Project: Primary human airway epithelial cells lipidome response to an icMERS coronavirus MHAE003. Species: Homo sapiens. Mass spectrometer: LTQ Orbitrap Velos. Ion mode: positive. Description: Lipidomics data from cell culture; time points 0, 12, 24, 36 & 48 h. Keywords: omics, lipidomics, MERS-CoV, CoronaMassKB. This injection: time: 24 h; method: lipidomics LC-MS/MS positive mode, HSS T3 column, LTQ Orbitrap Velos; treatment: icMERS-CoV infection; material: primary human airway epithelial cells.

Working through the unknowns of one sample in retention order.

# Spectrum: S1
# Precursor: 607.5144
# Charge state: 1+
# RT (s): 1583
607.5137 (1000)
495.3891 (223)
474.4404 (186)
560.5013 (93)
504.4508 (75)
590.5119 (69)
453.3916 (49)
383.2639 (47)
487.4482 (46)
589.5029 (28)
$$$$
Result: Reads as inorganic or metal-containing ion. This scan alone may not settle the call. Confidence 0.78.

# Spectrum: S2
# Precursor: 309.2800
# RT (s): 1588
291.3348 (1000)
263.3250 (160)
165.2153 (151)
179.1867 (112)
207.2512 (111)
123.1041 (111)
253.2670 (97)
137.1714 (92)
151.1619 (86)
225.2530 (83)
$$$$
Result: Ion formula C20H37O2+; adduct and structure open. This scan alone may not settle the call. Much of the strong signal is not assigned to this ion.

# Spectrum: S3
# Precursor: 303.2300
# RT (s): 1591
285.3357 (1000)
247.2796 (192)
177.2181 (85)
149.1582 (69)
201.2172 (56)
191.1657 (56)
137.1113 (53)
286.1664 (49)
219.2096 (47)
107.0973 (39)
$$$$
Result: Ion formula C20H31O2+; adduct and structure open. This scan alone may not settle the call. Much of the strong signal is not assigned to this ion.

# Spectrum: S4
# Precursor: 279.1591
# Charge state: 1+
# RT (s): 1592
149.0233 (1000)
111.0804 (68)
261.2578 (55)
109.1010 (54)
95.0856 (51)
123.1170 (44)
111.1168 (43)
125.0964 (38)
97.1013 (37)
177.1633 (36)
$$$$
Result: C16H23O4+; most likely C16H22O4 as [M+H]+. No structure assigned. Confidence 1.00.
Candidates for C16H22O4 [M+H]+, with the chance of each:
  27% Dibutyl phthalate, CCCCOC(=O)c1ccccc1C(=O)OCCCC
  10% Diisobutyl phthalate, CC(C)COC(=O)c1ccccc1C(=O)OCC(C)C
  7% Octyl hydrogen phthalate, CCCCCCCCOC(=O)c1ccccc1C(=O)O
  6% MEHP, CCCCC(CC)COC(=O)c1ccccc1C(=O)O
  5% di-sec-butyl phthalate, CCC(C)OC(=O)c1ccccc1C(=O)OC(C)CC
  45% not listed
Annotated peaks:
  149.0233 = C8H5O3+
  123.1170 = C9H15+
  111.1168 = C8H15+
  111.0804 = C7H11O+
  109.1010 = C8H13+
  95.0856 = C7H11+

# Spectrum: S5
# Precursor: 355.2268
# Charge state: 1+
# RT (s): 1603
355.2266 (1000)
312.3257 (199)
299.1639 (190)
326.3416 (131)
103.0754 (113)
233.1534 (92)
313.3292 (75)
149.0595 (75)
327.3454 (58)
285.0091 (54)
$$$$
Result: C23H31O3+; most likely C23H30O3 as [M+H]+. No structure assigned.

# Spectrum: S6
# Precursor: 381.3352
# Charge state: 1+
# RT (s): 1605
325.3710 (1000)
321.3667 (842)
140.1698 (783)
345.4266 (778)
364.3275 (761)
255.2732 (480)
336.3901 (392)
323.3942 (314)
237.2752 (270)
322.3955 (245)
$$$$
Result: Ion formula C24H45O3+; adduct and structure open. This scan alone may not settle the call. Much of the strong signal is not assigned to this ion.

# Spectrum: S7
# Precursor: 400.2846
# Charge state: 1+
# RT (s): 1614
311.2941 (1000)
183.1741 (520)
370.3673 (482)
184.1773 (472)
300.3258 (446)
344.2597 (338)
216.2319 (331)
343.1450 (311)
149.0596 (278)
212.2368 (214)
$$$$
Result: Unassigned.

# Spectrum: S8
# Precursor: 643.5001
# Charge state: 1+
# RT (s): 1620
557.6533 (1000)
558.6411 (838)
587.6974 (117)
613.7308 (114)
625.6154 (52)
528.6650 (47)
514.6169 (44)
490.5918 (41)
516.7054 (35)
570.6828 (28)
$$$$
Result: Reads as inorganic or metal-containing ion. Confidence 0.65.

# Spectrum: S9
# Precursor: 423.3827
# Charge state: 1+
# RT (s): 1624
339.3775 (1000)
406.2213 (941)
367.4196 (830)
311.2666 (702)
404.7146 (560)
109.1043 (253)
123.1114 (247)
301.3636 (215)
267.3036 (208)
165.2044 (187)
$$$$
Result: Ion formula C27H51O3+; adduct and structure open. This scan alone may not settle the call. Much of the strong signal is not assigned to this ion.

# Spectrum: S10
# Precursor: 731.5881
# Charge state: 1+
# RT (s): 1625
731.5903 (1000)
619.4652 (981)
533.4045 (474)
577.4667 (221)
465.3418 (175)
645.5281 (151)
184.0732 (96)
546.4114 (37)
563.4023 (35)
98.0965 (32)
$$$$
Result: Candidate ion formulas, none certain: C39H79N4O8+ 0.10.

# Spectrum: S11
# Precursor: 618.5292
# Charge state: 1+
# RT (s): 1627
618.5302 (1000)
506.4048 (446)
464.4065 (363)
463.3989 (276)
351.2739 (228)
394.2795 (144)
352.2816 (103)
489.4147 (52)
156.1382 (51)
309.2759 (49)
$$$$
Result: Reads as inorganic or metal-containing ion. This scan alone may not settle the call. Confidence 0.78.

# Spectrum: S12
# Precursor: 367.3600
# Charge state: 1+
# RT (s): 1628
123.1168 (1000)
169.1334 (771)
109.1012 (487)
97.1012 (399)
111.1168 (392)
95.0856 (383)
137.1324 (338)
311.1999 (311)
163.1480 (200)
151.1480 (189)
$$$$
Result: By mass alone: 163.1480 C12H19+, 151.1480 C11H19+, 137.1324 C10H17+, 123.1168 C9H15+, 111.1168 C8H15+, 109.1012 C8H13+, 97.1012 C7H13+, 95.0856 C7H11+.

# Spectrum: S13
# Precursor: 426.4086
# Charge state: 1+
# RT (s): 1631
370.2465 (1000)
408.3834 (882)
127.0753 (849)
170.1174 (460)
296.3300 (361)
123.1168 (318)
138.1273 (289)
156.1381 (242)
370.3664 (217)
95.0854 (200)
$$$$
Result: By mass alone: 138.1273 C9H16N+, 123.1168 C9H15+, 95.0854 C7H11+.

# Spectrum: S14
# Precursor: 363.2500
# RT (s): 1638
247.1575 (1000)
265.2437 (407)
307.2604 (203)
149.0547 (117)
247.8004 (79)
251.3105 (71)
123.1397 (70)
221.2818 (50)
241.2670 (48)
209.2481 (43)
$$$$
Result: Ion formula C22H35O4+; adduct and structure open. This scan alone may not settle the call. Much of the strong signal is not assigned to this ion.

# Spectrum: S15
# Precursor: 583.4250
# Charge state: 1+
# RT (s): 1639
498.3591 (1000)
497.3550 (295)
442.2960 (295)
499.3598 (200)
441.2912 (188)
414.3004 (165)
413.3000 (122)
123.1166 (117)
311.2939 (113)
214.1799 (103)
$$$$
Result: By mass alone: 123.1166 C9H15+.

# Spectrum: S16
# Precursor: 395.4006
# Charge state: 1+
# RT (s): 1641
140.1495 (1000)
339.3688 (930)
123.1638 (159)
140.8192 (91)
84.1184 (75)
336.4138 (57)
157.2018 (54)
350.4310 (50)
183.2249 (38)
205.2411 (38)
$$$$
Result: Tentative composition C25H51N2O+. This scan alone may not settle the call. Much of the strong signal is not assigned to this ion.

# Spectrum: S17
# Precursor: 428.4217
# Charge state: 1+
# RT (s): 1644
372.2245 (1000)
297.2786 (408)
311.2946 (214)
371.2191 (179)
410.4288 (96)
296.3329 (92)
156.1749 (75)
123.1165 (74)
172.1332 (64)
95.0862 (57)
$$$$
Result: By mass alone: 156.1749 C10H22N+, 123.1165 C9H15+, 95.0862 C7H11+.

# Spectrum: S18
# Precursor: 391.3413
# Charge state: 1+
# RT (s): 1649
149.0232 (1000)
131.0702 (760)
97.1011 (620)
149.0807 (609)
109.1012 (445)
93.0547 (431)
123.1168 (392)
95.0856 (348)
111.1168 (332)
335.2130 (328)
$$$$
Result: C22H47O5+; most likely C22H46O5 as [M+H]+. No structure assigned. Confidence 0.95.
Candidates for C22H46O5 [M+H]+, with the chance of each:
  26% CC(C)CCCC(C)CCCC(C)CCCOCC(O)COCC(O)CO
  14% 3-(3-hexadecoxy-2-hydroxypropoxy)propane-1,2-diol, CCCCCCCCCCCCCCCCOCC(O)COCC(O)CO
  60% not listed
Annotated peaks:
  149.0807 = C6H13O4+
  131.0702 = C6H11O3+
  123.1168 = C9H15+
  111.1168 = C8H15+
  109.1012 = C8H13+
  97.1011 = C7H13+
  95.0856 = C7H11+
  93.0547 = C3H9O3+

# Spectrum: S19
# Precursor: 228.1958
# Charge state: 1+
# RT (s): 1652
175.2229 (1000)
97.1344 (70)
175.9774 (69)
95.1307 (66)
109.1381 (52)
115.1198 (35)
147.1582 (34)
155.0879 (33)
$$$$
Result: Tentative composition C13H26NO2+. Much of the strong signal is not assigned to this ion.

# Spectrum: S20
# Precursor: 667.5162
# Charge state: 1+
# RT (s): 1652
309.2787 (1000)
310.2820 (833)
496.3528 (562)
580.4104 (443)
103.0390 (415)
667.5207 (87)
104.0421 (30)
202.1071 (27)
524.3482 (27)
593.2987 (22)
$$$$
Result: Reads as inorganic or metal-containing ion. This scan alone may not settle the call. Confidence 0.78.

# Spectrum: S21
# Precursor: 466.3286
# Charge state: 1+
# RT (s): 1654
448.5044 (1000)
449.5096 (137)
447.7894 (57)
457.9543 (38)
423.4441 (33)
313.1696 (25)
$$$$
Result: Ion formula C23H49NO6P+; adduct and structure open. This scan alone may not settle the call. Much of the strong signal is not assigned to this ion.

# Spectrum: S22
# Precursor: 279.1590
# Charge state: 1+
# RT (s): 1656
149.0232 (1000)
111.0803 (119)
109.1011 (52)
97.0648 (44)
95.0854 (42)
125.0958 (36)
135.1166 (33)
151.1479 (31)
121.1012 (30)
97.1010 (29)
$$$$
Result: C16H23O4+; most likely C16H22O4 as [M+H]+. No structure assigned. Confidence 0.94.
Candidates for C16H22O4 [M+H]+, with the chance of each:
  30% Dibutyl phthalate, CCCCOC(=O)c1ccccc1C(=O)OCCCC
  7% Diisobutyl phthalate, CC(C)COC(=O)c1ccccc1C(=O)OCC(C)C
  5% MEHP, CCCCC(CC)COC(=O)c1ccccc1C(=O)O
  58% not listed
Annotated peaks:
  149.0232 = C8H5O3+
  111.0803 = C7H11O+
  109.1011 = C8H13+
  97.0648 = C6H9O+
  95.0854 = C7H11+

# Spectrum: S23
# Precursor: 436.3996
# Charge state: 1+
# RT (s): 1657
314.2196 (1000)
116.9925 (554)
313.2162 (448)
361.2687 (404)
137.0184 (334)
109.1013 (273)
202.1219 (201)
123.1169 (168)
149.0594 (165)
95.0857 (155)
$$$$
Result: By mass alone: 123.1169 C9H15+, 109.1013 C8H13+, 95.0857 C7H11+.

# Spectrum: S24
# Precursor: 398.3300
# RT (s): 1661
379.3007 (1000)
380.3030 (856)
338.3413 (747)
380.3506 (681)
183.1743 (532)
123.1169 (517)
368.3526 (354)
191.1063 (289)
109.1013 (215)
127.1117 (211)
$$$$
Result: By mass alone: 123.1169 C9H15+, 109.1013 C8H13+.

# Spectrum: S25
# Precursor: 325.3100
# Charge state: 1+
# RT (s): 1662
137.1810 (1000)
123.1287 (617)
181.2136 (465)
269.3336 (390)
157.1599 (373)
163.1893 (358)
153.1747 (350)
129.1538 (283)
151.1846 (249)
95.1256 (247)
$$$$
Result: Ion formula C21H41O2+; adduct and structure open. This scan alone may not settle the call. Much of the strong signal is not assigned to this ion.

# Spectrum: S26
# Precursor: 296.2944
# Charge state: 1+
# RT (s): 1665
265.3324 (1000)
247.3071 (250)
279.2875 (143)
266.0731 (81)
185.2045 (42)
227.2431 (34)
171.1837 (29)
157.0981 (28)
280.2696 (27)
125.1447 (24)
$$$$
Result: Ion formula C19H38NO+; adduct and structure open. This scan alone may not settle the call. Much of the strong signal is not assigned to this ion.

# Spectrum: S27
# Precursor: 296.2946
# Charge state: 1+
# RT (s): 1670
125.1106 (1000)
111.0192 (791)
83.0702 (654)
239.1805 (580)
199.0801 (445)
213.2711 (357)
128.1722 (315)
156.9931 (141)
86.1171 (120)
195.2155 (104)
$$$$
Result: Tentative composition C19H38NO+. This scan alone may not settle the call. Much of the strong signal is not assigned to this ion.

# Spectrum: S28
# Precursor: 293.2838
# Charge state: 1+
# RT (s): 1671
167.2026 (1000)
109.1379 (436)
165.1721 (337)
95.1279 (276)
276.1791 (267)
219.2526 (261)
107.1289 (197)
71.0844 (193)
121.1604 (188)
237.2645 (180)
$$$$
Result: Ion formula C20H37O+; adduct and structure open. This scan alone may not settle the call. Much of the strong signal is not assigned to this ion.

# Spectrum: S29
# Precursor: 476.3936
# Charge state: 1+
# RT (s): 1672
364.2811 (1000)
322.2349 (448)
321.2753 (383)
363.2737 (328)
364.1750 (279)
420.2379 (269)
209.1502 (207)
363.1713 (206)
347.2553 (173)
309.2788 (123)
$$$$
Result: Tentative composition C26H54NO6+. This scan alone may not settle the call. Confidence 0.73.
Annotated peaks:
  363.2737 = C19H39O6+

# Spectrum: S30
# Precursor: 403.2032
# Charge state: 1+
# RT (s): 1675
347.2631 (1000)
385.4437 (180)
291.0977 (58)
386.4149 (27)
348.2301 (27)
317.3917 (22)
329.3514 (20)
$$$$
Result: Tentative composition C23H32O4P+. This scan alone may not settle the call. Much of the strong signal is not assigned to this ion.

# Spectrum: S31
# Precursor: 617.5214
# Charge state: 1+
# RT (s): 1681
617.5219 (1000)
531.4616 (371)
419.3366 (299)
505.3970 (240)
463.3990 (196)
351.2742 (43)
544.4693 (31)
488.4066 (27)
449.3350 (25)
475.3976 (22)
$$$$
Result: Reads as inorganic or metal-containing ion. This scan alone may not settle the call. Confidence 0.78.

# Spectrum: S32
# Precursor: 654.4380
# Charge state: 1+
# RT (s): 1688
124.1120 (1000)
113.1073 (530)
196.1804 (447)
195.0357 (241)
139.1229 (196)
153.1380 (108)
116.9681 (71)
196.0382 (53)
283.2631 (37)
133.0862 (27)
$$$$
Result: By mass alone: 153.1380 C9H17N2+, 139.1229 C8H15N2+, 124.1120 C8H14N+, 113.1073 C6H13N2+.

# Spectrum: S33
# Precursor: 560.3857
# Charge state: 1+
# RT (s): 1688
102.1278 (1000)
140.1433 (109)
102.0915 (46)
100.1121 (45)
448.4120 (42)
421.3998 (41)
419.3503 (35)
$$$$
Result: By mass alone: 140.1433 C9H18N+, 102.1278 C6H16N+.

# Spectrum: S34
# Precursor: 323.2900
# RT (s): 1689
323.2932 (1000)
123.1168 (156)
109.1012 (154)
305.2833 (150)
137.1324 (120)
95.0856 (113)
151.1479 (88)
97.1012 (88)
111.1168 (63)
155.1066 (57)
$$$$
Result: By mass alone: 123.1168 C9H15+, 111.1168 C8H15+, 109.1012 C8H13+, 97.1012 C7H13+, 95.0856 C7H11+.
